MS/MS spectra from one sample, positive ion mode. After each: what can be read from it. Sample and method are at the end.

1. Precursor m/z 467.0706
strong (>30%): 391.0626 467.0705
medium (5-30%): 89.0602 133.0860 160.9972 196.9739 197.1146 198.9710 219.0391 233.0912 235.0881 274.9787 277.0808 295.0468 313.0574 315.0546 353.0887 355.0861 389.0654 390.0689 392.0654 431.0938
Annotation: Losses from the precursor: HCl to 431.0938. By mass alone: 133.0860 C6H13O3+, 89.0602 C4H9O2+. Retention 5.1 min.

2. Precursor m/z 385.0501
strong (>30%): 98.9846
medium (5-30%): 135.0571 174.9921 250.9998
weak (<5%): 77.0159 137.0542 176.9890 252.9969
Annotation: Ion C12H25Cl3O5P+, likely [M+H]+ of C12H24Cl3O5P; structure open. Retention 5.0 min.

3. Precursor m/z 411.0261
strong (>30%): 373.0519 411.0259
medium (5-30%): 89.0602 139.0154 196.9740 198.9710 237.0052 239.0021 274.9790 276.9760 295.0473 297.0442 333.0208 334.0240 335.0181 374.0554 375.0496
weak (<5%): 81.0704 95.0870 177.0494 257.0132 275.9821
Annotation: Losses from the precursor: HCl to 375.0496. By mass alone: 89.0602 C4H9O2+, 81.0704 C6H9+. Retention 5.0 min.

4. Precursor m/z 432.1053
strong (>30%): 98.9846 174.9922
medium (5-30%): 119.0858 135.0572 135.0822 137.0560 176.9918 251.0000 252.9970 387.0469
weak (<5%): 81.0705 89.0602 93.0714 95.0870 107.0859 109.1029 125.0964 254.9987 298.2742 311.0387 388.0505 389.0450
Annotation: Losses from the precursor: C2H7N to 387.0469. By mass alone: 119.0858 C9H11+. Retention 5.0 min.

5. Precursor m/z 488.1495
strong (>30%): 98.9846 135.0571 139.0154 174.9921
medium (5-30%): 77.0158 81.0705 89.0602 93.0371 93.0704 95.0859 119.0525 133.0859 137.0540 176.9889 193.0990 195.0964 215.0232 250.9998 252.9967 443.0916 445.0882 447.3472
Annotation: Losses from the precursor: C2H7N to 443.0916. By mass alone: 133.0859 C6H13O3+, 95.0859 C7H11+, 93.0704 C7H9+, 89.0602 C4H9O2+, 81.0705 C6H9+. Retention 5.2 min.

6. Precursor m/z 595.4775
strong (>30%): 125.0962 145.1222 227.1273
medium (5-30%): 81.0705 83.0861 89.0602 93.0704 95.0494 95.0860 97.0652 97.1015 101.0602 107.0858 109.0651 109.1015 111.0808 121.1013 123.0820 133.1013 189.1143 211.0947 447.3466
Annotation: By mass alone: 133.1013 C10H13+, 125.0962 C8H13O+, 121.1013 C9H13+, 111.0808 C7H11O+, 109.1015 C8H13+, 109.0651 C7H9O+, 107.0858 C8H11+, 101.0602 C5H9O2+, 97.1015 C7H13+, 97.0652 C6H9O+, 95.0860 C7H11+, 95.0494 C6H7O+, 93.0704 C7H9+, 89.0602 C4H9O2+, 83.0861 C6H11+, 81.0705 C6H9+. Retention 4.9 min.

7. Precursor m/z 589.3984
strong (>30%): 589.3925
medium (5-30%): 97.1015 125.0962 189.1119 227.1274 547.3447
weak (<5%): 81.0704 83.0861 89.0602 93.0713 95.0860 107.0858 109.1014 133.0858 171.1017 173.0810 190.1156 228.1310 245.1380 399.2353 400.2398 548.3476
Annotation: By mass alone: 171.1017 C9H15O3+, 125.0962 C8H13O+, 109.1014 C8H13+, 107.0858 C8H11+, 97.1015 C7H13+, 95.0860 C7H11+, 89.0602 C4H9O2+, 83.0861 C6H11+, 81.0704 C6H9+. Retention 5.1 min.

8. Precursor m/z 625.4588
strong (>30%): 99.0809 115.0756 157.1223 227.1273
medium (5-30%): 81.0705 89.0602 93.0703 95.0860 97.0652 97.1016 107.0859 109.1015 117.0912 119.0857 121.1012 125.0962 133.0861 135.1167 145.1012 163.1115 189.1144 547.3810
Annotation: By mass alone: 145.1012 C11H13+, 135.1167 C10H15+, 133.0861 C6H13O3+, 125.0962 C8H13O+, 121.1012 C9H13+, 119.0857 C9H11+, 117.0912 C6H13O2+, 115.0756 C6H11O2+, 109.1015 C8H13+, 107.0859 C8H11+, 99.0809 C6H11O+, 97.1016 C7H13+, 97.0652 C6H9O+, 95.0860 C7H11+, 93.0703 C7H9+, 89.0602 C4H9O2+, 81.0705 C6H9+. Retention 5.2 min.

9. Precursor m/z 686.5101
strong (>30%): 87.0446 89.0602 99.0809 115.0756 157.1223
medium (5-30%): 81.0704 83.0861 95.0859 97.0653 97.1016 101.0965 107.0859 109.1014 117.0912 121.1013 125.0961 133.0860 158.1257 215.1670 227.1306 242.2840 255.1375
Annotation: By mass alone: 133.0860 C6H13O3+, 125.0961 C8H13O+, 121.1013 C9H13+, 117.0912 C6H13O2+, 115.0756 C6H11O2+, 109.1014 C8H13+, 107.0859 C8H11+, 101.0965 C6H13O+, 99.0809 C6H11O+, 97.1016 C7H13+, 97.0653 C6H9O+, 95.0859 C7H11+, 89.0602 C4H9O2+, 87.0446 C4H7O2+, 83.0861 C6H11+, 81.0704 C6H9+. Retention 5.2 min.

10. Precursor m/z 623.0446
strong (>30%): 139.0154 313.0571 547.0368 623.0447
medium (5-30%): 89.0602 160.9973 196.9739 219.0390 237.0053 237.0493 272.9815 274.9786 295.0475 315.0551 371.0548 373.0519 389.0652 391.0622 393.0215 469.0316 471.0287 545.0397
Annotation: By mass alone: 89.0602 C4H9O2+. Retention 5.1 min.

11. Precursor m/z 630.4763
strong (>30%): 89.0602 [C4H9O2+] 95.0860 [C7H11+] 97.1016 [C7H13+] 107.0858 [C8H11+] 109.1014 [C8H13+] 125.0963 [C8H13O+] 131.1067 [C7H15O2+] 133.0860 [C6H13O3+] 189.1146 [C12H15NO+•] 227.1273 [C12H19O4+]
medium (5-30%): 81.0704 [C6H9+] 83.0861 [C6H11+] 93.0703 [C7H9+] 117.0911 [C6H13O2+] 119.0871 121.1014 [C9H13+] 133.1029 135.1186 167.0553 [C5H11O6+] 189.1510 [C13H19N+•] 425.2531 595.3478
Annotation: Best ion formula, uncertain: C31H68NO11+. A better scan would help confirm this. Retention 5.1 min.

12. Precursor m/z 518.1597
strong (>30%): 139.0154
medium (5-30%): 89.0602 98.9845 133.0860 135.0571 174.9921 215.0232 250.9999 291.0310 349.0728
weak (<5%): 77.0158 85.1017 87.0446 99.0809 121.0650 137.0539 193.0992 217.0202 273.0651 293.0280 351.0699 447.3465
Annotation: By mass alone: 133.0860 C6H13O3+, 89.0602 C4H9O2+. Retention 5.2 min.

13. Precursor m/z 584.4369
strong (>30%): 99.0808 [C6H11O+] 115.0756 [C6H11O2+] 157.1223 [C9H17O2+]
medium (5-30%): 81.0705 [C6H9+] 87.0446 [C4H7O2+] 89.0602 [C4H9O2+] 95.0870 97.0652 [C6H9O+] 97.1016 [C7H13+] 101.0965 [C6H13O+] 107.0871 109.1027 117.0912 [C6H13O2+] 123.0807 [C8H11O+] 125.0962 [C8H13O+] 133.0860 [C6H13O3+] 158.1279 175.1330 [C9H19O3+] 189.1122 [C9H17O4+] 199.1690 [C12H23O2+] 215.1673 [C15H21N+•] 227.1275 [C12H19O4+]
Annotation: Best ion formula, uncertain: C29H62NO10+. Another ion of the same compound would help confirm this. Retention 5.1 min.

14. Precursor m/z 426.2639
strong (>30%): 175.1118 [C12H15O+] 234.1487 [C14H20NO2+] 322.3101
medium (5-30%): 81.0705 [C6H9+] 93.0704 [C7H9+] 95.0861 [C7H11+] 109.1016 [C8H13+] 117.0913 [C6H13O2+] 176.1150 193.1223 [C12H17O2+] 215.1042 235.1521 308.2944 323.3135 349.2157 [C24H29O2+ (loss of C2H7NO2)] 408.2553 [C26H34NO3+ (loss of H2O)]
weak (<5%): 89.0603 107.0858 [C8H11+] 121.1014 [C9H13+] 147.1165 [C11H15+] 232.1328 [C14H18NO2+] 337.2156 [C23H29O2+ (loss of C3H7NO2)]
Annotation: Best ion formula, uncertain: C26H36NO4+. Another ion of the same compound would help confirm this. Retention 5.2 min.

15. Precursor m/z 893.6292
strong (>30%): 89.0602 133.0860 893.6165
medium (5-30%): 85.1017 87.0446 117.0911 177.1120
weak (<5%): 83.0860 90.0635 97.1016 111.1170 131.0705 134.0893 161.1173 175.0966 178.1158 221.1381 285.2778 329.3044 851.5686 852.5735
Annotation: By mass alone: 133.0860 C6H13O3+, 117.0911 C6H13O2+, 89.0602 C4H9O2+, 87.0446 C4H7O2+, 85.1017 C6H13+. Retention 5.7 min.

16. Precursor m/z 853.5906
strong (>30%): 853.5900 [C42H86NaO15+ (precursor)]
medium (5-30%): 87.0445 [C4H7O2+] 89.0602 [C4H9O2+] 131.0703 [C6H11O3+] 133.0859 [C6H13O3+]
weak (<5%): 81.0705 [C6H9+] 83.0862 [C6H11+] 93.0704 [C7H9+] 95.0860 [C7H11+] 107.0858 [C8H11+] 109.1013 [C8H13+] 117.0912 [C6H13O2+] 119.0856 [C9H11+] 121.0647 [C8H9O+] 125.0963 [C8H13O+] 133.1006 [C10H13+] 149.0963 [C10H13O+] 165.0911 [C10H13O2+] 177.1122 [C8H17O4+] 184.0734 [C9H12O4+•] 189.1130 [C9H17O4+] 227.1272 [C12H19O4+]
Annotation: Tentatively CC(O)COC(C)COC(C)COC(C)COC(C)COC(C)COC(C)COC(C)COC(C)COC(C)COC(C)COC(C)COC(C)COC(C)CO (C42H86O15, [M+Na]+). Another ion of the same compound would help confirm this. Retention 5.3 min.

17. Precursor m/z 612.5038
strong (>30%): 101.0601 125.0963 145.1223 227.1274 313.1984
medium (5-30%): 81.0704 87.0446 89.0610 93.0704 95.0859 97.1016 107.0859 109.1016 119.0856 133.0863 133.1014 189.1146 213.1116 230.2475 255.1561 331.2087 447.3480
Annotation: By mass alone: 145.1223 C8H17O2+, 133.1014 C10H13+, 133.0863 C6H13O3+, 125.0963 C8H13O+, 119.0856 C9H11+, 109.1016 C8H13+, 107.0859 C8H11+, 101.0601 C5H9O2+, 97.1016 C7H13+, 95.0859 C7H11+, 93.0704 C7H9+, 87.0446 C4H7O2+, 81.0704 C6H9+. Retention 4.9 min.

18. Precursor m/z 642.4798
strong (>30%): 89.0602 [C4H9O2+] 99.0808 [C6H11O+] 115.0756 [C6H11O2+] 157.1223 [C9H17O2+]
medium (5-30%): 81.0705 [C6H9+] 87.0446 [C4H7O2+] 93.0703 [C7H9+] 95.0860 [C7H11+] 97.0652 [C6H9O+] 97.1016 [C7H13+] 101.0964 [C6H13O+] 107.0859 [C8H11+] 109.1014 [C8H13+] 117.0912 [C6H13O2+] 121.1013 [C9H13+] 125.0962 [C8H13O+] 133.0860 [C6H13O3+] 139.0155 158.1256 215.1670 [C15H21N+•] 227.1307 [C15H17NO+•] 227.2001 [C14H27O2+]
Annotation: Best ion formula, uncertain: C32H68NO11+. Another ion of the same compound would help confirm this. Retention 5.2 min.

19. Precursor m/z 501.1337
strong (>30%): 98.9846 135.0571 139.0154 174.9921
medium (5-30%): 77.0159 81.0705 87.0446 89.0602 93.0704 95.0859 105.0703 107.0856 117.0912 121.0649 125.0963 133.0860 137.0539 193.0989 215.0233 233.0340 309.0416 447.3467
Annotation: By mass alone: 133.0860 C6H13O3+, 125.0963 C8H13O+, 121.0649 C8H9O+, 117.0912 C6H13O2+, 107.0856 C8H11+, 105.0703 C8H9+, 95.0859 C7H11+, 93.0704 C7H9+, 89.0602 C4H9O2+, 87.0446 C4H7O2+, 81.0705 C6H9+. Retention 5.3 min.

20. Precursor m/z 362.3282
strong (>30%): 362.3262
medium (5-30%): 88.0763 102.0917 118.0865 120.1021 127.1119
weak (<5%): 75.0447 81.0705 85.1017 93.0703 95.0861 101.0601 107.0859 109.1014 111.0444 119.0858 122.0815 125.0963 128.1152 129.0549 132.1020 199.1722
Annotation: By mass alone: 132.1020 C6H14NO2+, 129.0549 C6H9O3+, 127.1119 C8H15O+, 125.0963 C8H13O+, 122.0815 C4H12NO3+, 120.1021 C5H14NO2+, 119.0858 C9H11+, 118.0865 C5H12NO2+, 111.0444 C6H7O2+, 109.1014 C8H13+, 107.0859 C8H11+, 102.0917 C5H12NO+, 101.0601 C5H9O2+, 95.0861 C7H11+, 93.0703 C7H9+, 88.0763 C4H10NO+, 85.1017 C6H13+, 81.0705 C6H9+, 75.0447 C3H7O2+. Tentative formulas, best first: C20H44NO4+, score 0.35. Retention 4.8 min.

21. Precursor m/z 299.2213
strong (>30%): 101.0601 [C5H9O2+] 111.0443 [C6H7O2+] 129.0547 [C6H9O3+] 299.2215 [C17H31O4+ (precursor)]
medium (5-30%): 83.0497 [C5H7O+] 95.0860 [C7H11+] 109.1015 [C8H13+] 112.0477 123.1170 [C9H15+] 147.0651 [C6H11O4+] 156.1017 169.0858 [C9H13O3+] 187.0963 [C9H15O4+] 258.2788
weak (<5%): 81.0704 [C6H9+] 90.0554 97.1017 128.1070 130.0579 133.1010 [C10H13+] 141.0910 255.2103
Annotation: Ion C17H31O4+, likely [M+H]+ of C17H30O4; structure open. Retention 5.3 min.
Structure candidates for C17H30O4 [M+H]+, most likely first: C=CCOC(=O)CCCCC(=O)OCCCCCCCC (in silico), p=0.11; not listed, p=0.89

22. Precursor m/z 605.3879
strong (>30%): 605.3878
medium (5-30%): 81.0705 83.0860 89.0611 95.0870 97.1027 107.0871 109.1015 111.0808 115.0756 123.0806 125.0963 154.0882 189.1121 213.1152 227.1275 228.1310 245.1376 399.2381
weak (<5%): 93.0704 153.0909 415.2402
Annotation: By mass alone: 125.0963 C8H13O+, 123.0806 C8H11O+, 115.0756 C6H11O2+, 111.0808 C7H11O+, 109.1015 C8H13+, 93.0704 C7H9+, 83.0860 C6H11+, 81.0705 C6H9+. Retention 5.0 min.

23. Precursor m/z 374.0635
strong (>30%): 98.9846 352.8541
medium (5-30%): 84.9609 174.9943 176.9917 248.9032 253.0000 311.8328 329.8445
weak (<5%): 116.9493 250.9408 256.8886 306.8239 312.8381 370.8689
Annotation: Likely inorganic or metal-containing ion. Retention 8.0 min.

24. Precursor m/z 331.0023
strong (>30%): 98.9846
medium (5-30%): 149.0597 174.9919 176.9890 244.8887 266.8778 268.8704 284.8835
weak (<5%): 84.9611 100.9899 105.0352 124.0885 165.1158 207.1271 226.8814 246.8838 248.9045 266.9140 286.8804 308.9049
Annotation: Likely inorganic or metal-containing ion. Retention 8.0 min.

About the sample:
Listed for the study as a whole: Homo sapiens, environmental samples
Instrument: Orbitrap (Q-Exactive)
Preparation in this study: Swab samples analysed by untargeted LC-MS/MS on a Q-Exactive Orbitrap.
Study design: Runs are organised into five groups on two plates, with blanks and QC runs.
Material: swab
